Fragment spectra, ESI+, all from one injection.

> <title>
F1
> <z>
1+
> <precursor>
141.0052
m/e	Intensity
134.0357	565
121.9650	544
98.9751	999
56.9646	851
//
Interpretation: Likely inorganic or metal-containing ion. Retention 10.3 min. Energy setting: 35.

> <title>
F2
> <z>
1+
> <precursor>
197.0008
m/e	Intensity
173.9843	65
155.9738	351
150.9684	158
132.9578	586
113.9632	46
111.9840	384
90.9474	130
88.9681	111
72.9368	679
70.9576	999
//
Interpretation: Likely inorganic or metal-containing ion. Retention 10.7 min. Energy setting: 35.

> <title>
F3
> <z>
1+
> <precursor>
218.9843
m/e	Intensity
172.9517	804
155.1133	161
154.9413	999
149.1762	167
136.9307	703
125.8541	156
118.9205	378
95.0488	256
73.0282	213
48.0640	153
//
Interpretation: Likely inorganic or metal-containing ion. Retention 10.7 min. Energy setting: 35.

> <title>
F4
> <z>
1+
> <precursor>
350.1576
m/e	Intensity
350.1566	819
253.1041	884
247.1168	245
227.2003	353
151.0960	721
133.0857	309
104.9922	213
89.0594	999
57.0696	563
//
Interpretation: Small ions: 151.0960 C6H15O4+, 133.0857 C6H13O3+, 89.0594 C4H9O2+, 57.0696 C4H9+. Possible markers: 133.0857 (polyethylene glycol unit), 89.0594 (polyethylene glycol unit). Formula candidates: C16H25NNaO6+ (81% of fragment height). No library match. Retention 14.9 min. Energy setting: 35.

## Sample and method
Organism: Homo sapiens
Instrument: Thermo Orbitrap Fusion Lumos Tribrid
Time: day 28 after CAR T infusion
Method: HILIC positive
Clinical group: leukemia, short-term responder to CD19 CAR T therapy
Treatment: CD19 CAR T cell therapy
Material: bone marrow serum
Run details: outcome: Short term responders
Project: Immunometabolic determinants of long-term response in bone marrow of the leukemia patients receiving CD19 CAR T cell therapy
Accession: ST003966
